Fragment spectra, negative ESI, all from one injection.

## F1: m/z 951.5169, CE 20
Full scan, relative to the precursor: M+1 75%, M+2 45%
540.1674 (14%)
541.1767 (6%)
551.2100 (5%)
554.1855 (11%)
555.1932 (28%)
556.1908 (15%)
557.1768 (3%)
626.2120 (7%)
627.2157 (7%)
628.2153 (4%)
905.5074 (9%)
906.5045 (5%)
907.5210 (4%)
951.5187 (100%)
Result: Losses from the precursor: CO2 to 907.5210, CH2O2 to 905.5074. Retention time: 4.6 min.

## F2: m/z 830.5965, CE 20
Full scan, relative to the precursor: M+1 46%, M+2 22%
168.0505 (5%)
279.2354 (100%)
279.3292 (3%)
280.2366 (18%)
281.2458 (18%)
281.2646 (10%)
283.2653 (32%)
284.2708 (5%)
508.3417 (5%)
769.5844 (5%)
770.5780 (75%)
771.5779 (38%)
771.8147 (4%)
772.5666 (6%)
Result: Ion formula C45H85NO10P-; adduct and structure open. Retention time: 4.6 min.

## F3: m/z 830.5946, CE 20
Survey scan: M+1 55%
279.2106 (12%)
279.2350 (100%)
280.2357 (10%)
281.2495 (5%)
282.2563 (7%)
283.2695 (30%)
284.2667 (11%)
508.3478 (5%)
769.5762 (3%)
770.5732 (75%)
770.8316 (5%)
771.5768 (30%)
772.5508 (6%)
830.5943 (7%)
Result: Ion formula C45H85NO10P-; adduct and structure open. Retention time: 4.7 min.

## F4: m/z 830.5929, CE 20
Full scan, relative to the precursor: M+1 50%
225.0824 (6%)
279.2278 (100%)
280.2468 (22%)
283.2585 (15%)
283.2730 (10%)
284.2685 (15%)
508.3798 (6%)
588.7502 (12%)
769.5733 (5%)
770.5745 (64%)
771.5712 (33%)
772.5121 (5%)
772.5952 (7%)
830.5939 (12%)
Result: Ion formula C45H85NO10P-; adduct and structure open. A better scan would help confirm this. Some main peaks are unassigned, so the spectrum may be mixed. Retention time: 4.7 min.

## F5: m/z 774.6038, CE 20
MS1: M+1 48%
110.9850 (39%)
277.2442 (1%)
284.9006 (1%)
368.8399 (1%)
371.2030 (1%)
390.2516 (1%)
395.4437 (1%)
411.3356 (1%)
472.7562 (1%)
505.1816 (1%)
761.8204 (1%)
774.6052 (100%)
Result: Tentative composition C43H85NO8P-. Retention time: 4.8 min.
Fragment ions: 110.9850: CH4O4P-; 774.6052: precursor

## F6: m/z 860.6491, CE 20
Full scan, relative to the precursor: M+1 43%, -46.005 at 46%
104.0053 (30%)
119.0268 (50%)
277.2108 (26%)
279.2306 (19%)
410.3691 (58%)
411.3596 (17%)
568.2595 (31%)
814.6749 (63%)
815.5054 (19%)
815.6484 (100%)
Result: Tentative composition C47H90NO12-. Some main peaks are unassigned, so the spectrum may be mixed. Retention time: 4.8 min.

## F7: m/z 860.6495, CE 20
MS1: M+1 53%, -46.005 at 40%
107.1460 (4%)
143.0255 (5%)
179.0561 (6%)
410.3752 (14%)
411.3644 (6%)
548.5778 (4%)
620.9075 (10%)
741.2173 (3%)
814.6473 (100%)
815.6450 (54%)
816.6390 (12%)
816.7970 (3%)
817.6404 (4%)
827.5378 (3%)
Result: Ion formula C47H90NO12-; adduct and structure open. A better scan would help confirm this. Retention time: 4.8 min.

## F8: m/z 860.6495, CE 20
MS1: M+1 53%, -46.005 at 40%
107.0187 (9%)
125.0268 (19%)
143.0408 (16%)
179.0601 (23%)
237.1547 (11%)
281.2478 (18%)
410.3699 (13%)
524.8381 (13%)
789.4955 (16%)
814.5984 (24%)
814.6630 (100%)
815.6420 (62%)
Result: Ion formula C47H90NO12-; adduct and structure open. A better scan would help confirm this. Retention time: 4.8 min.

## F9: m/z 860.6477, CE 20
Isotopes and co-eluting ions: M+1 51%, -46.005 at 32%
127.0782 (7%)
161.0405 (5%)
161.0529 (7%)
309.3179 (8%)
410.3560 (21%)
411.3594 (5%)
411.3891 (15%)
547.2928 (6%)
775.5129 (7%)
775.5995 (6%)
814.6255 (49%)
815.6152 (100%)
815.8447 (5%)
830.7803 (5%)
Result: Ion formula C47H90NO12-; adduct and structure open. A better scan would help confirm this. Retention time: 4.9 min.
Fragment ions: 309.3179: C21H41O-; 410.3560: C29H46O-•; 411.3891: C29H49N-•; 815.6152: C45H85NO11-•

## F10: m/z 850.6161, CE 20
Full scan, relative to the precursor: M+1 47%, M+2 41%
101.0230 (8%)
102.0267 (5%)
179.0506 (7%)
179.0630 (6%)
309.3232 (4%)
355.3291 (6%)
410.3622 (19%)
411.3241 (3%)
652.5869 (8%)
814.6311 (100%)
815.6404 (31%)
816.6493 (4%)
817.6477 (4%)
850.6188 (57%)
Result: Tentative composition C46H89ClNO10-. Another ion of the same compound would help confirm this. Some main peaks are unassigned, so the spectrum may be mixed. Retention time: 4.9 min.

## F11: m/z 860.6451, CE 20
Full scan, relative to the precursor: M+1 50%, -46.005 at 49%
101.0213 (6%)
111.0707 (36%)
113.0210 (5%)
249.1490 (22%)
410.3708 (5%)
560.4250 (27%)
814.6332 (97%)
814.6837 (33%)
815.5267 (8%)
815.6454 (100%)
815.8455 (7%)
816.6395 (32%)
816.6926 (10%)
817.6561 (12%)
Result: Ion formula C47H90NO12-; adduct and structure open. A better scan would help confirm this. Retention time: 4.9 min.

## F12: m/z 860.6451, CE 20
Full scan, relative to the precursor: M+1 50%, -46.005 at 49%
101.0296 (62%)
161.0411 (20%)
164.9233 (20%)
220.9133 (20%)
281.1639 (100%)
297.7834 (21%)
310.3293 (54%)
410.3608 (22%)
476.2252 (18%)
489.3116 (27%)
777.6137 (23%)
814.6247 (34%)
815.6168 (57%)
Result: Ion formula C47H90NO12-; adduct and structure open. A better scan would help confirm this. Retention time: 4.9 min.

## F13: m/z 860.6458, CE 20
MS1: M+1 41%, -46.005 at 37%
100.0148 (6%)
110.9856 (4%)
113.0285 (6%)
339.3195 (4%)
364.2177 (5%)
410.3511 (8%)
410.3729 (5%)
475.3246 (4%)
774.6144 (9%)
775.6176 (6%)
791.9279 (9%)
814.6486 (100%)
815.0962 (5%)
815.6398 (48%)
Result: Ion formula C47H90NO12-; adduct and structure open. A better scan would help confirm this. Retention time: 4.9 min.

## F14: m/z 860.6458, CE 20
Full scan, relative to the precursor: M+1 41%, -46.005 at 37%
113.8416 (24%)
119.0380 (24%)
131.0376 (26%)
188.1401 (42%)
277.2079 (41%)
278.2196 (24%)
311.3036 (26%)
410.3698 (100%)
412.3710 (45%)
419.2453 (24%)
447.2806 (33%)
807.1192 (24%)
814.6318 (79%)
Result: Ion formula C47H90NO12-; adduct and structure open. A better scan would help confirm this. Retention time: 4.9 min.

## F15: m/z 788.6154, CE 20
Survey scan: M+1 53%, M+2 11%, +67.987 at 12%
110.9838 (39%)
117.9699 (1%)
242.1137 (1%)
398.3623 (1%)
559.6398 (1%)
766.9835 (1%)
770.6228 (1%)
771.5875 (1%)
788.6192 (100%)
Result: Tentative composition C44H87NO8P-. A better scan would help confirm this. Retention time: 5.0 min.

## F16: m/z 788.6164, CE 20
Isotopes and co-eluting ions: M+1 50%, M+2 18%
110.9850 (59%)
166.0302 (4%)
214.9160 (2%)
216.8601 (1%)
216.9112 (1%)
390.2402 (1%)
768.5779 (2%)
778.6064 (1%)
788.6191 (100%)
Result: Tentative composition C44H87NO8P-. A better scan would help confirm this. Retention time: 5.0 min.
Fragment ions: 110.9850: CH4O4P-; 788.6191: precursor

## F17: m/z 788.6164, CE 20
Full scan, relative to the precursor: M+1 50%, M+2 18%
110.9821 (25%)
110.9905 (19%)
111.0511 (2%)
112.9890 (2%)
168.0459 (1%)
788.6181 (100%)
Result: Tentative composition C44H87NO8P-. A better scan would help confirm this. Retention time: 5.0 min.

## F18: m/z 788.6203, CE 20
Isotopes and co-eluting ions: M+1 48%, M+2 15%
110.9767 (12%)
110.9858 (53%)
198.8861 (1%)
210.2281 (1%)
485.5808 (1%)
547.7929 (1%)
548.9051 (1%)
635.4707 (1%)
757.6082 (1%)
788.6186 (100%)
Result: Tentative composition C44H87NO8P-. Retention time: 5.0 min.
Fragment ions: 110.9858: CH4O4P-; 788.6186: precursor

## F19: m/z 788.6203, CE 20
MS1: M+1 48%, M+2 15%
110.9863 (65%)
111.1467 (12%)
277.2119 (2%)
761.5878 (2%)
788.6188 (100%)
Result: Tentative composition C44H87NO8P-. A better scan would help confirm this. Retention time: 5.0 min.
Fragment ions: 110.9863: CH4O4P-; 788.6188: precursor

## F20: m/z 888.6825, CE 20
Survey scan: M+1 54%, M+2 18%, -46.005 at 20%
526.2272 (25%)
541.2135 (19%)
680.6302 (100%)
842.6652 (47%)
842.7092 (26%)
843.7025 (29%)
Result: Tentative composition C49H94NO12-. Retention time: 5.3 min.

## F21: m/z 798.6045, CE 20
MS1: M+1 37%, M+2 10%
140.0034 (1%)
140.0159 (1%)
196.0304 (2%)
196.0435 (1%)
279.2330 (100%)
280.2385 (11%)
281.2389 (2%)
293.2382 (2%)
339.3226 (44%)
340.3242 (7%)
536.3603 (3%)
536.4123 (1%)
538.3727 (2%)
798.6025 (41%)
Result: C45H85NO8P-; most likely C45H86NO8P as [M-H]-. No structure assigned. Likely class: Glycerophospholipids. A better scan would help confirm this. Retention time: 5.5 min.
Fragment ions: 279.2330: C18H31O2-; 798.6025: precursor

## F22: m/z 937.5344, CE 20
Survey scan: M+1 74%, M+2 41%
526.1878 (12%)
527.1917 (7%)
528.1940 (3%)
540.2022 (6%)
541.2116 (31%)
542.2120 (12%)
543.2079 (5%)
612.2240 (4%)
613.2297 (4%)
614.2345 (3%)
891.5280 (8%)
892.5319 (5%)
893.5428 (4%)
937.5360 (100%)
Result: Losses from the precursor: CO2 to 893.5428, CH2O2 to 891.5280. Retention time: 5.6 min.

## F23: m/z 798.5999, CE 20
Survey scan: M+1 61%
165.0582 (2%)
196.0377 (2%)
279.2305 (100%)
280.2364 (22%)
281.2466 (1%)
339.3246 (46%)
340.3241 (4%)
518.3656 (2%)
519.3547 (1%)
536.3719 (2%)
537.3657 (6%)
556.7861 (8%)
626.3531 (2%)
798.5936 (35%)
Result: Ion formula C45H85NO8P-; adduct and structure open. A better scan would help confirm this. Retention time: 5.6 min.

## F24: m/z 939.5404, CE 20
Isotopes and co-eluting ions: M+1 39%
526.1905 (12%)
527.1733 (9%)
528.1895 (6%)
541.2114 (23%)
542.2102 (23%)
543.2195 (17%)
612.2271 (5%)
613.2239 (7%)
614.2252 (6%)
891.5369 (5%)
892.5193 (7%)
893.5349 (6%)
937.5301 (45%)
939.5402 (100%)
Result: Losses from the precursor: CH2O2 to 893.5349, CH4S to 891.5369. Retention time: 5.6 min.

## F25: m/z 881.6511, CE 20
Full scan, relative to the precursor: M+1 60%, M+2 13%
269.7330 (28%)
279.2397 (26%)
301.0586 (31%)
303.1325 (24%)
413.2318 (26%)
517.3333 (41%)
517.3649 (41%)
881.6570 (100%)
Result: Tentative composition C54H89O9-. A better scan would help confirm this. Retention time: 5.6 min.

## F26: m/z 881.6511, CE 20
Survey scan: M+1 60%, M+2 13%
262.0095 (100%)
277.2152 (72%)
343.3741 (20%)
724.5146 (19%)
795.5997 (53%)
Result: Tentative composition C54H89O9-. A better scan would help confirm this. Retention time: 5.6 min.

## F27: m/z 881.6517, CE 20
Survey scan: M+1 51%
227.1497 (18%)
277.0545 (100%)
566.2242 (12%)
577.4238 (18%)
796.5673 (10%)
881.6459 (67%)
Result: Tentative composition C54H89O9-. A better scan would help confirm this. Retention time: 5.7 min.

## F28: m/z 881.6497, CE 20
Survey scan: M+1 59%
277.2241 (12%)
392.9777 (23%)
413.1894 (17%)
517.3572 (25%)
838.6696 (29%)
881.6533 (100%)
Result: Tentative composition C54H89O9-. A better scan would help confirm this. Retention time: 5.7 min.

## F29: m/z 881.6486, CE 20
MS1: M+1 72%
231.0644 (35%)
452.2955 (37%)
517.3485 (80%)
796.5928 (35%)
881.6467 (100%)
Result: Tentative composition C54H89O9-. A better scan would help confirm this. Retention time: 5.7 min.

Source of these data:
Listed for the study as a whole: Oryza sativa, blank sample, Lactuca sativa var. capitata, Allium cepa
MS platform: Waters Xevo G2 Q-Tof
Sample: cultivar: Syuuzan; tissue: leaf, stem; organism: Citrullus lanatus subsp. Vulgaris; growth med: soil (promix and vermiculite)
Title: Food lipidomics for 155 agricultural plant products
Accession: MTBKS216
